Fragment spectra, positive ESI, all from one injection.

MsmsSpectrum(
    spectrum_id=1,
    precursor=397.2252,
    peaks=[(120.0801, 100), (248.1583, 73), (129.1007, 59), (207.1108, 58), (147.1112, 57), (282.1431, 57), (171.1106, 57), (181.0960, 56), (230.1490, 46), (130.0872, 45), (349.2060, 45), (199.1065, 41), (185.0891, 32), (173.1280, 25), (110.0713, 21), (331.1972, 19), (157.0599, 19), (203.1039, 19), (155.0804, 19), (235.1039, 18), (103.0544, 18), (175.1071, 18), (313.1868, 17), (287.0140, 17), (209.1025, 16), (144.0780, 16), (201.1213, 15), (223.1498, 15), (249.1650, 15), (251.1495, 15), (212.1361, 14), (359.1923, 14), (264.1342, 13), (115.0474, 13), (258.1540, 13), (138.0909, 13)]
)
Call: Small ions: 147.1112 C6H15N2O2+, 103.0544 C8H7+. Formula: undetermined. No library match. tR 3.5 min.

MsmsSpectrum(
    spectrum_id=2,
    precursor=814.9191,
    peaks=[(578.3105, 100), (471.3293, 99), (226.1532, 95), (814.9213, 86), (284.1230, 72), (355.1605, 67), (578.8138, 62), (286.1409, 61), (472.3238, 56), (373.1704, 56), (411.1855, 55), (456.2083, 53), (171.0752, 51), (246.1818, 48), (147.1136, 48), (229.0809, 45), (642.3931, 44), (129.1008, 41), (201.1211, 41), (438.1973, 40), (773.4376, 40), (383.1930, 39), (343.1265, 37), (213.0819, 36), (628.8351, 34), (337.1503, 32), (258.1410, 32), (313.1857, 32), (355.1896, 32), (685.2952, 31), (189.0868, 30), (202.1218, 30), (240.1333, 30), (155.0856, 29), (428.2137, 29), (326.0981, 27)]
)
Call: Small ions: 155.0856 C12H11+. Formula: undetermined. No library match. tR 3.5 min.

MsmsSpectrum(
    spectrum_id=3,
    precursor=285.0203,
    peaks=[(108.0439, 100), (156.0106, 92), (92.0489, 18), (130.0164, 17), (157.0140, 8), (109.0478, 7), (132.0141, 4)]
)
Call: [M+H]+ of C10H9ClN4O2S, probably Sulfachloropyridazine, Nc1ccc(S(=O)(=O)Nc2ccc(Cl)nn2)cc1. Likely class: Benzene and substituted derivatives. Confidence 0.78. tR 3.5 min.
Peaks:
  m/z 92.0489 C6H6N+ (*c1ccc(N)cc1)
  m/z 108.0439 C6H6NO+
  m/z 130.0164 C4H5ClN3+ (*Nc1ccc(Cl)nn1)
  m/z 156.0106 C6H6NO2S+ (*S(=O)(=O)c1ccc(N)cc1)
Ranked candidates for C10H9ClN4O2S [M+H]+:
  Sulfachloropyridazine, Nc1ccc(S(=O)(=O)Nc2ccc(Cl)nn2)cc1, p=0.78
  Sulfaclozine, Nc1ccc(S(=O)(=O)Nc2cncc(Cl)n2)cc1, p=0.04
  not listed, p=0.18

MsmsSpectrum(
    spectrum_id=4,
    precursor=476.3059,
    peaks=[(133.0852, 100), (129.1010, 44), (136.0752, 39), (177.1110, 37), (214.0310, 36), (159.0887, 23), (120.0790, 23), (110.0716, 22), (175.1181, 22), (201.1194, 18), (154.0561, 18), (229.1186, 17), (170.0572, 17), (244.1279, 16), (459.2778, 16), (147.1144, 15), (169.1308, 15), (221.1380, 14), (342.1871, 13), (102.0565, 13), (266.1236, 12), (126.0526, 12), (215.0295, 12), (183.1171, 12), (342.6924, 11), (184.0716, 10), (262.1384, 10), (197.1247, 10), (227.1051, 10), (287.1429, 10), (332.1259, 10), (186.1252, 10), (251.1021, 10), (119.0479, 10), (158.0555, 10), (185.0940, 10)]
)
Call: Best ion formula, uncertain: C20H46NO11+. Confidence 0.61. tR 3.5 min.
Peaks:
  m/z 119.0479 C8H7O+
  m/z 133.0852 C6H13O3+
  m/z 177.1110 C8H17O4+
  m/z 183.1171 C14H15+
  m/z 185.0940 C13H13O+
  m/z 186.1252 C13H16N+
  m/z 221.1380 C10H21O5+
  m/z 227.1051 C15H15O2+
  m/z 459.2778 C20H43O11+ loss of NH3

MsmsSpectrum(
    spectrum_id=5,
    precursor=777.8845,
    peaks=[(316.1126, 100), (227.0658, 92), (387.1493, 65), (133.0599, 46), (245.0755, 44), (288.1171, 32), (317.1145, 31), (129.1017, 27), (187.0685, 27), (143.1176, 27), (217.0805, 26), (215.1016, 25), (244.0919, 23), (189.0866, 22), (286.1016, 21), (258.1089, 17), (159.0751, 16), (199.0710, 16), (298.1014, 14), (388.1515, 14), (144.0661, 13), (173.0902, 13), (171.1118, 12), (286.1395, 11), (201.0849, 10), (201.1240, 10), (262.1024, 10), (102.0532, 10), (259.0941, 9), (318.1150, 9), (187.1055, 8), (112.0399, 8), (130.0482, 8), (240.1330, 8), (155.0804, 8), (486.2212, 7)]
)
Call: Small ions: 112.0399 C5H6NO2+, 102.0532 C4H8NO2+. Formula: undetermined. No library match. tR 3.8 min.

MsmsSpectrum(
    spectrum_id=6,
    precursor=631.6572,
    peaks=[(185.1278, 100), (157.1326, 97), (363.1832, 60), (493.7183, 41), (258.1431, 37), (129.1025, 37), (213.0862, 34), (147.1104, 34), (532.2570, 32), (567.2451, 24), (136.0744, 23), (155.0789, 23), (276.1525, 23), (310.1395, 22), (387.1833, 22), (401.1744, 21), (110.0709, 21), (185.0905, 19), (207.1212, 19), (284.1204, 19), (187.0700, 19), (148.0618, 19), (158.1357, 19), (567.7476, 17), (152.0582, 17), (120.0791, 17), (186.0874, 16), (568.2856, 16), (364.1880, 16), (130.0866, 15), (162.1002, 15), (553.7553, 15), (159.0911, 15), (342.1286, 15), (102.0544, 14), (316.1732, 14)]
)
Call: Small ions: 130.0866 C6H12NO2+, 102.0544 C4H8NO2+. Formula: undetermined. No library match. tR 3.8 min.

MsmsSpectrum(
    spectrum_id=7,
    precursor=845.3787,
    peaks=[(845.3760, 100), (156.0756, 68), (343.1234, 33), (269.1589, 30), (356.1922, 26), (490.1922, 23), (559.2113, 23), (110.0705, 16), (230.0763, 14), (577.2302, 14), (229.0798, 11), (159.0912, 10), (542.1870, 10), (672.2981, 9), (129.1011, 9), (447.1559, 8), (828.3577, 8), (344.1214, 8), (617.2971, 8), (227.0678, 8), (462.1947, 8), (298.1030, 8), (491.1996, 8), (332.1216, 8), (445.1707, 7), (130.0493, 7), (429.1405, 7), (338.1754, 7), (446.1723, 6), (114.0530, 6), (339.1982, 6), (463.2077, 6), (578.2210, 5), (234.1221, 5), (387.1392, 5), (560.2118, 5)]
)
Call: Best ion formula, uncertain: C37H53N10O13+. Confidence 0.69. tR 3.8 min.
Peaks:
  m/z 110.0705 C5H8N3+
  m/z 130.0493 C5H8NO3+
  m/z 156.0756 C6H10N3O2+
  m/z 159.0912 C10H11N2+
  m/z 234.1221 C12H16N3O2+
  m/z 845.3760 C37H53N10O13+ (precursor)
Ranked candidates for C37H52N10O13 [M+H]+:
  CC(=O)NC(C)C(=O)NC(CC(=O)O)C(=O)NC(CC(N)=O)C(=O)NC(Cc1ccccc1)C(=O)NC(CO)C(=O)NC(CC(C)C)C(=O)NC(Cc1cnc[nH]1)C(=O)O (in silico), p=0.15
  not listed, p=0.85

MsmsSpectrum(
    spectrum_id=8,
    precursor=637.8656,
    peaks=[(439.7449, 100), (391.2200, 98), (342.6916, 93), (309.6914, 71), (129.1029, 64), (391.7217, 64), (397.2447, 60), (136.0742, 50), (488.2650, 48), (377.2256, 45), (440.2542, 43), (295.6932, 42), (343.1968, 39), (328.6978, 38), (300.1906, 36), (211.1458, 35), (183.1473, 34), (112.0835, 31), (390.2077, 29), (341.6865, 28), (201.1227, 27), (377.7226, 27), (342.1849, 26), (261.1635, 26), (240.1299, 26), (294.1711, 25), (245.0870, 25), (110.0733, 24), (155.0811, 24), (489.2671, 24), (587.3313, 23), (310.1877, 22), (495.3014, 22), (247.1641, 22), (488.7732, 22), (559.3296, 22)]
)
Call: Formula: undetermined. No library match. tR 3.9 min.

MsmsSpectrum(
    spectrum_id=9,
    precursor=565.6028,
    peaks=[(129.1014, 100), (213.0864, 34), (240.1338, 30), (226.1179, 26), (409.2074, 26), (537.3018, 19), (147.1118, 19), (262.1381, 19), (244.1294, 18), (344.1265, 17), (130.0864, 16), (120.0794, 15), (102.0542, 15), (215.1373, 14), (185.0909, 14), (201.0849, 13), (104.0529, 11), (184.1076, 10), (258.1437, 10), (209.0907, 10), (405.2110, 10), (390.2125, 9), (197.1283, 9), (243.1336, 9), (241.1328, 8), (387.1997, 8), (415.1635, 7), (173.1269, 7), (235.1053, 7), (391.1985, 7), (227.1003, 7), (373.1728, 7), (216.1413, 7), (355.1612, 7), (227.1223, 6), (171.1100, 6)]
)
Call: Small ions: 130.0864 C6H12NO2+, 102.0542 C4H8NO2+. Formula: undetermined. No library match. tR 3.9 min.

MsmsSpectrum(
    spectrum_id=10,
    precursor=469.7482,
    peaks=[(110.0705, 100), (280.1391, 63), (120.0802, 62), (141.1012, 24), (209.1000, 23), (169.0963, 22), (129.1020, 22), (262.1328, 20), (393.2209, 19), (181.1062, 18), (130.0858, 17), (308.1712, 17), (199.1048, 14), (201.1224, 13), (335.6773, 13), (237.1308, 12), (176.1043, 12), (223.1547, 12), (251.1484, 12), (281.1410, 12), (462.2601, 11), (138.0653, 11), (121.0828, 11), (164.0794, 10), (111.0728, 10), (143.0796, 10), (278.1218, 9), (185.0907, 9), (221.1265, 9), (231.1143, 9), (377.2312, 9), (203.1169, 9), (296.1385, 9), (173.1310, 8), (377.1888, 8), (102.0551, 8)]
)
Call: Small ions: 102.0551 C4H8NO2+. Formula: undetermined. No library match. tR 3.9 min.

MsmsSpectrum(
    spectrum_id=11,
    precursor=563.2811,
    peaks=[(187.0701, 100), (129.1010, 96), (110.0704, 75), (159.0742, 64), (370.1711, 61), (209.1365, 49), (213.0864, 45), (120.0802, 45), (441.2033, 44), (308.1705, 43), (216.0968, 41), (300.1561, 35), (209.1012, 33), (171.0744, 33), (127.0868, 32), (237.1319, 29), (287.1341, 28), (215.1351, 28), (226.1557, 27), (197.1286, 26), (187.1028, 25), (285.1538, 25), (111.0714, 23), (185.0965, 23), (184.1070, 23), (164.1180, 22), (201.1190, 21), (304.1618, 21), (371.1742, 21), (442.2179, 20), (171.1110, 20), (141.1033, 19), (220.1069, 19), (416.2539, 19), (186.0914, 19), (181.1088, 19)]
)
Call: Small ions: 127.0868 C6H11N2O+. Formula: undetermined. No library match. tR 4.0 min.

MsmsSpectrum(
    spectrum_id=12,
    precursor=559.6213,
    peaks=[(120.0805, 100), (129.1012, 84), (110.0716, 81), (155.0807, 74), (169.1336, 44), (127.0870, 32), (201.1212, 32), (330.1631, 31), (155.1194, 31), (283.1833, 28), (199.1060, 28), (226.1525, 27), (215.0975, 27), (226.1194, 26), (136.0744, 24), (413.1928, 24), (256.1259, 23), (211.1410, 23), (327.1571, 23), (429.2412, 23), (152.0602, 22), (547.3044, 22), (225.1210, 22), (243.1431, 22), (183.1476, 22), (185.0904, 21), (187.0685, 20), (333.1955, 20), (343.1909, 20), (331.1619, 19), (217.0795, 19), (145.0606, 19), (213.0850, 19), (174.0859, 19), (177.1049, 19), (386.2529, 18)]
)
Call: Small ions: 169.1336 C9H17N2O+, 127.0870 C6H11N2O+. Formula: undetermined. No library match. tR 4.0 min.

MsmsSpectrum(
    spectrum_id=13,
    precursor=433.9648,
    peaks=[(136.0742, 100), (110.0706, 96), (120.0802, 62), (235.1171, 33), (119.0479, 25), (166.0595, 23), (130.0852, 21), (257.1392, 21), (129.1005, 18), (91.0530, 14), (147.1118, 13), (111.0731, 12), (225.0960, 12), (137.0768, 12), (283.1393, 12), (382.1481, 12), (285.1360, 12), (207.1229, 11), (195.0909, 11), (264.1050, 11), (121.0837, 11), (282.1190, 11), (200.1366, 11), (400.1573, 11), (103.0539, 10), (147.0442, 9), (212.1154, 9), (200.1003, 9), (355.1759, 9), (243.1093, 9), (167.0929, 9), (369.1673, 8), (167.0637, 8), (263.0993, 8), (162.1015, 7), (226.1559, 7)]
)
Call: Small ions: 103.0539 C8H7+. Formula: undetermined. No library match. tR 4.0 min.

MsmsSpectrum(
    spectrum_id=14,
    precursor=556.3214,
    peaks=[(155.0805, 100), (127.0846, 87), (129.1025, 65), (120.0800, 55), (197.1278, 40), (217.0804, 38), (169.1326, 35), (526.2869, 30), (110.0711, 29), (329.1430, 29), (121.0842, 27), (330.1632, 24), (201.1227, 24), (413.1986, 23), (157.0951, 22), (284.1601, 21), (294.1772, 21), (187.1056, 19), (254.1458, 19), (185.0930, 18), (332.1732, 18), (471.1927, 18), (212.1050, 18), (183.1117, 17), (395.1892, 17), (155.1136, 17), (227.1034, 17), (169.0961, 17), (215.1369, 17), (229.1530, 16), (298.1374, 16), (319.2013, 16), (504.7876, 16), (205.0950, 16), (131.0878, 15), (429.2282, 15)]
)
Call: Formula: undetermined. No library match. tR 4.0 min.

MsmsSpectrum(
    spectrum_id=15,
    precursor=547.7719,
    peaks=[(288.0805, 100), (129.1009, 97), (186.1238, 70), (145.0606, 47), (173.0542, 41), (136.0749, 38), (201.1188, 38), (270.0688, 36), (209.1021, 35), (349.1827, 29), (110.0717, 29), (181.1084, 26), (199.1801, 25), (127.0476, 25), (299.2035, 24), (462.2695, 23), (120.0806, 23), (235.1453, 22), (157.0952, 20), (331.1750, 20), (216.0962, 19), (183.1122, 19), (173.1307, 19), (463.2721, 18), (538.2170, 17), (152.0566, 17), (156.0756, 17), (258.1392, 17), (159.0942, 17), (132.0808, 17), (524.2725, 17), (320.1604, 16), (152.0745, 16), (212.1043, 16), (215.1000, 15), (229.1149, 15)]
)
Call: Small ions: 132.0808 C9H10N+. Formula: undetermined. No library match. tR 4.1 min.

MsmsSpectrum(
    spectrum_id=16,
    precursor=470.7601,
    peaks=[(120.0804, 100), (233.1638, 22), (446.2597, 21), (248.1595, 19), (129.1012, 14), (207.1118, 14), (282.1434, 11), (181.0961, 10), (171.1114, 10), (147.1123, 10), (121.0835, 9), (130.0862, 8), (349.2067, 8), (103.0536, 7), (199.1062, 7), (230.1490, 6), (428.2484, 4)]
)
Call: Small ions: 103.0536 C8H7+. Formula: undetermined. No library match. tR 4.2 min.

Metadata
Species: Homo sapiens
Instrument: maXis
Method: aqueous extract, maXis
Material: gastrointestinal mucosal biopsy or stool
Data set: Human dataset
Keywords: Human, Gastrointestinal tract
